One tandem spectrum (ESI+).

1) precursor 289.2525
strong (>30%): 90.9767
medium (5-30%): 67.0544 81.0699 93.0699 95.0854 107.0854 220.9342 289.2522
Ion formula probably C20H33O+. Much of the strong signal is not assigned to this ion. tR 7.5 min.

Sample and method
Source given for the study: environmental samples
Acquired on: Q Exactive
Method: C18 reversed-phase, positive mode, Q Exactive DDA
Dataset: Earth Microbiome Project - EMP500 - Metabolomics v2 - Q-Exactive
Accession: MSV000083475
